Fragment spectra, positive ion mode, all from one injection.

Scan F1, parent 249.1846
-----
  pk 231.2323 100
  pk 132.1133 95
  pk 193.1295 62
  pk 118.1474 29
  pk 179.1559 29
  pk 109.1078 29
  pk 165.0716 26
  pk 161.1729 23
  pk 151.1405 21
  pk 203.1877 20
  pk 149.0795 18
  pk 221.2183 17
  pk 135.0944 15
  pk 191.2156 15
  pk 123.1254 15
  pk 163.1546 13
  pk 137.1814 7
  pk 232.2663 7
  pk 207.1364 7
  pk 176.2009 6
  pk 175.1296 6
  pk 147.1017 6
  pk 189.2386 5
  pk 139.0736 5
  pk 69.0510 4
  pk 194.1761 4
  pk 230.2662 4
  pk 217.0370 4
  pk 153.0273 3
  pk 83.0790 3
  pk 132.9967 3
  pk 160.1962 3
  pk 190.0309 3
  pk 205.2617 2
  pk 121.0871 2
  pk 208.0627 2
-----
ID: Composition C16H25O2+; not identified further. A better scan would help confirm this. Some main peaks are unassigned, so the spectrum may be mixed. Retention time: 16.1 min.

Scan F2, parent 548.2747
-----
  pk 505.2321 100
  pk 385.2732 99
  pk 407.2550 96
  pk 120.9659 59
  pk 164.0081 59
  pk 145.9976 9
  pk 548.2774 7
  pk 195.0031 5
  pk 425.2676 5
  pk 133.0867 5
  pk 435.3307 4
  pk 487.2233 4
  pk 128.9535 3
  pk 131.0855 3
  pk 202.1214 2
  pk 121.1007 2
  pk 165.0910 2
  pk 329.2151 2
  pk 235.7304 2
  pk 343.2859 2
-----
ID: Tentatively the lipid LPE 22:6 (C27H44NO7P, [M+Na]+). Retention time: 16.6 min.
Assigned peaks: 145.9976 C2H6NNaO3P+; 164.0081 C2H8NNaO4P+; 195.0031 C3H9NaO6P+; 385.2732 C25H37O3+ (C2H7NNaO4P lost); 407.2550 C25H36NaO3+ (C2H8NO4P lost); 505.2321 C25H39NaO7P+ (C2H5N lost); 548.2774 C27H44NNaO7P+ (precursor)

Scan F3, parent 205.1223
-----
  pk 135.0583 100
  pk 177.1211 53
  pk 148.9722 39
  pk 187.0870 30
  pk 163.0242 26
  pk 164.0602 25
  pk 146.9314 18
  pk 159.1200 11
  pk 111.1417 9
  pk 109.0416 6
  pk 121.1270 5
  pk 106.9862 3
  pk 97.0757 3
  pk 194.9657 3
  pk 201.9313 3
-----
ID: Composition C13H17O2+; not identified further. A better scan would help confirm this. Some main peaks are unassigned, so the spectrum may be mixed. Retention time: 16.8 min.

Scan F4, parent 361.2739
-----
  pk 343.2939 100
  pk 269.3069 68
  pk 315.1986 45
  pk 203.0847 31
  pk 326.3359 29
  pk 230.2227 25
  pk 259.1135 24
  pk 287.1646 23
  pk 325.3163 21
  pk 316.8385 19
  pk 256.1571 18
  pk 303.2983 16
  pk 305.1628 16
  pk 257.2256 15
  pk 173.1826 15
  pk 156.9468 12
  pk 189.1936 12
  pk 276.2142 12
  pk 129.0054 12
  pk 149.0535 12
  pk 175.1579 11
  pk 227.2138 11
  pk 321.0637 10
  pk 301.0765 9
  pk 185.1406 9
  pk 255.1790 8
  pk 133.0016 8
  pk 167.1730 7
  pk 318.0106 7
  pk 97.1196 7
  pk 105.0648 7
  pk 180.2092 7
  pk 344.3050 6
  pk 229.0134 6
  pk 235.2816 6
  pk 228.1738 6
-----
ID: Tentative composition C23H37O3+. A better scan would help confirm this. Some main peaks are unassigned, so the spectrum may be mixed. Retention time: 17.3 min.

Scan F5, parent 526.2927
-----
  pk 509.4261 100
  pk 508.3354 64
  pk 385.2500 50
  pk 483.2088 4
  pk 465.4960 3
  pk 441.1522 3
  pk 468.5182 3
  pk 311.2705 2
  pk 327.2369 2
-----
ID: Composition C27H45NO7P+; not identified further. A better scan would help confirm this. Some main peaks are unassigned, so the spectrum may be mixed. Retention time: 17.4 min.

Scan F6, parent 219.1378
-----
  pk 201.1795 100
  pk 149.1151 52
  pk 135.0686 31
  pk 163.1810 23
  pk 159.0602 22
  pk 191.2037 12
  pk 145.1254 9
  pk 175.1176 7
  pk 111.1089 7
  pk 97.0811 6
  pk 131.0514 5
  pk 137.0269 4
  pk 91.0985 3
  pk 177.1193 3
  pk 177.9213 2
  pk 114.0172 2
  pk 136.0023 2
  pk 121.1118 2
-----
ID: Composition C14H19O2+; not identified further. A better scan would help confirm this. Some main peaks are unassigned, so the spectrum may be mixed. Retention time: 17.4 min.

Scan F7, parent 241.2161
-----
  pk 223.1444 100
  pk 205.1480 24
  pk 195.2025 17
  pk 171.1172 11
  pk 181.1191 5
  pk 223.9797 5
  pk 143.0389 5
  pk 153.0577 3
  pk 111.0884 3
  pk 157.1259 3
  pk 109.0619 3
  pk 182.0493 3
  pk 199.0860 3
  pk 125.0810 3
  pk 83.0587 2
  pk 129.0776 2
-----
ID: Composition C15H29O2+; not identified further. A better scan would help confirm this. Some main peaks are unassigned, so the spectrum may be mixed. Retention time: 18.2 min.

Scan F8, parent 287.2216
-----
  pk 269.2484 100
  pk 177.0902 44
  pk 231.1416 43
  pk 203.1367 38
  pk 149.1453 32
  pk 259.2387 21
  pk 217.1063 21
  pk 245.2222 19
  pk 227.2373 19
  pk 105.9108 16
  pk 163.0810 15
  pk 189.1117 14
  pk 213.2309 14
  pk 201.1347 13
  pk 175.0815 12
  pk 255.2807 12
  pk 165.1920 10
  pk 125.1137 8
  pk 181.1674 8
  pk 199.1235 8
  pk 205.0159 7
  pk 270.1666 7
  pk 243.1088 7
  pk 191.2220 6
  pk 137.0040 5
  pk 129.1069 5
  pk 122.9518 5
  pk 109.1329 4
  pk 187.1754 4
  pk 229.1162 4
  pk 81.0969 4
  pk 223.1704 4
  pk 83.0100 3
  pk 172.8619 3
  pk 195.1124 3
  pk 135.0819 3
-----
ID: Tentative composition C16H31O4+. Some main peaks are unassigned, so the spectrum may be mixed. Retention time: 18.3 min.

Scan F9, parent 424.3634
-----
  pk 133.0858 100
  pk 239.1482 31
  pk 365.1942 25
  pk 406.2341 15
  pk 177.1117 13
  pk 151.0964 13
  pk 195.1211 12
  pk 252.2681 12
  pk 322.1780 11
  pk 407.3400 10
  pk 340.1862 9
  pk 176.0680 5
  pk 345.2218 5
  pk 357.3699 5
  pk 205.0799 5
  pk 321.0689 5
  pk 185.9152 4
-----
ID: Likely Laureth-5, CCCCCCCCCCCCOCCOCCOCCOCCOCCO or a close isomer (C22H46O6, [M+NH4]+). A better scan would help confirm this. Retention time: 18.8 min.
Assigned peaks: 151.0964 C6H15O4+; 239.1482 C10H23O6+ (C12H27N lost)
Ranked candidates for C22H46O6 [M+NH4]+: Laureth-5, CCCCCCCCCCCCOCCOCCOCCOCCOCCO, p=0.71; something else, p=0.29

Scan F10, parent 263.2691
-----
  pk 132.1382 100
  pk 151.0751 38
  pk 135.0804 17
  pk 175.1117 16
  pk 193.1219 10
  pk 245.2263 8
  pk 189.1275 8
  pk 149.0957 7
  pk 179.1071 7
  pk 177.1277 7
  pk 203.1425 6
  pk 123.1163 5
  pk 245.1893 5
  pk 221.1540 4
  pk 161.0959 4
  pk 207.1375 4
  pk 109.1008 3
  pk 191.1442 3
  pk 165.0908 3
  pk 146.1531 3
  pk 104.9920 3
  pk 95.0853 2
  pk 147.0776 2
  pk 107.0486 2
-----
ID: Composition C14H35N2O2+; not identified further. A better scan would help confirm this. Retention time: 18.9 min.
Assigned peaks: 123.1163 C9H15+ (C5H20N2O2 lost); 132.1382 C7H18NO+ (C7H17NO lost)

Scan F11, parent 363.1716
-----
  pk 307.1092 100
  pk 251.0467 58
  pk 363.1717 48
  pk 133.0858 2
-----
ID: Likely formula C20H27O4P ([M+H]+, ion C20H28O4P+). Retention time: 19.4 min.
Assigned peaks: 251.0467 C12H12O4P+ (C8H16 lost); 307.1092 C16H20O4P+ (C4H8 lost); 363.1717 C20H28O4P+ (precursor)
Ranked candidates for C20H27O4P [M+H]+: bis(4-tert-butylphenyl) hydrogen phosphate, CC(C)(C)c1ccc(OP(=O)(O)Oc2ccc(C(C)(C)C)cc2)cc1, p=0.28; bis(2-tert-butylphenyl) hydrogen phosphate, CC(C)(C)c1ccccc1OP(=O)(O)Oc1ccccc1C(C)(C)C, p=0.08; something else, p=0.64

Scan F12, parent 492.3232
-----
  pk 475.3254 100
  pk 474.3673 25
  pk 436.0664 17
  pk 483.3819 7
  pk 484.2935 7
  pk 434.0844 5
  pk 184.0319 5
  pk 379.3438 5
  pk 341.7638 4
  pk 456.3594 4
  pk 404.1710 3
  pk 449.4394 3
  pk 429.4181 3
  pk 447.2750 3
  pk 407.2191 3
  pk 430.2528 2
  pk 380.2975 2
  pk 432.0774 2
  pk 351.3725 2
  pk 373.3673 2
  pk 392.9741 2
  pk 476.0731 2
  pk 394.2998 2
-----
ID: Tentative composition C28H47NO4P+. Another ion of the same compound would help confirm this. Retention time: 19.6 min.

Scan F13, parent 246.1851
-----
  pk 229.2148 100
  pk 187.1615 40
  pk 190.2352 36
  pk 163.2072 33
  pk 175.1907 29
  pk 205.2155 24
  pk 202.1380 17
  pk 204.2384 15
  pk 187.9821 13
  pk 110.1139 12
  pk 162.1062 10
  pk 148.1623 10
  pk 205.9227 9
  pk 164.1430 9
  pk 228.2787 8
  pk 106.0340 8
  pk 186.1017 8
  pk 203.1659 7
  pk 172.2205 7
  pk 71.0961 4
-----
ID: Tentative composition C16H24NO+. Some main peaks are unassigned, so the spectrum may be mixed. Retention time: 19.6 min.

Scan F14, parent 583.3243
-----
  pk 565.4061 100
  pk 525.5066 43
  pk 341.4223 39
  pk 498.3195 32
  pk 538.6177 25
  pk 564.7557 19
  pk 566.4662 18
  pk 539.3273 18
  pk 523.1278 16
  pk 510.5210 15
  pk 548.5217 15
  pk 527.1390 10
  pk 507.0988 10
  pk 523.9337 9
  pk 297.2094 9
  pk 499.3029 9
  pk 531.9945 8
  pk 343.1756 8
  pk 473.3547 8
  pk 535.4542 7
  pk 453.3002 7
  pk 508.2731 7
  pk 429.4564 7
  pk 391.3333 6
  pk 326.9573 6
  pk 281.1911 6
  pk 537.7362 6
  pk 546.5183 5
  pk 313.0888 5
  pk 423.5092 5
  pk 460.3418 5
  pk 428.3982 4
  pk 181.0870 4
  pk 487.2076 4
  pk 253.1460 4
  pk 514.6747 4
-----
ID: Tentative composition C32H48NaO8+. Some main peaks are unassigned, so the spectrum may be mixed. Retention time: 20.1 min.

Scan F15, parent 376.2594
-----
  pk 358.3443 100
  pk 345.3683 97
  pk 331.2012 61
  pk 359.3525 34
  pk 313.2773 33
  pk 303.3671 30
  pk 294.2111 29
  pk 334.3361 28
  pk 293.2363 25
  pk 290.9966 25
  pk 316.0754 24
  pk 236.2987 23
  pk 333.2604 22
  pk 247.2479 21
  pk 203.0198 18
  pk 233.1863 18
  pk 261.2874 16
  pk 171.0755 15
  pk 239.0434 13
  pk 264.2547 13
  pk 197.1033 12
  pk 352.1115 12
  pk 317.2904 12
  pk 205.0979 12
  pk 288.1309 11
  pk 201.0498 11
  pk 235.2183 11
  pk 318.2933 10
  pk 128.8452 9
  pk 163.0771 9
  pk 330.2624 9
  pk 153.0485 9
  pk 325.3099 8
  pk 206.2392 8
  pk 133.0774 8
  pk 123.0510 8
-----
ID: Tentative composition C21H34N3O3+. A better scan would help confirm this. Retention time: 20.7 min.

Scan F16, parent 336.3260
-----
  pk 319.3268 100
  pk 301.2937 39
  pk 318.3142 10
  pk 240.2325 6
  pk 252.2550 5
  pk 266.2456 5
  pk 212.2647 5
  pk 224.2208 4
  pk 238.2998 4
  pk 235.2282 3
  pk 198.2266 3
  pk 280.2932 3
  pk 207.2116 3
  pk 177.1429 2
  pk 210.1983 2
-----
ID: Tentative composition C22H42NO+. Some main peaks are unassigned, so the spectrum may be mixed. Retention time: 21.5 min.

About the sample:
Organism: Homo sapiens
Acquired on: LTQ Orbitrap Velos
Treatment: icMERS-CoV infection
Time: 24 h
Method: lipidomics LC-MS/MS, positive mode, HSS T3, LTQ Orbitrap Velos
Material: primary lung fibroblasts
Study: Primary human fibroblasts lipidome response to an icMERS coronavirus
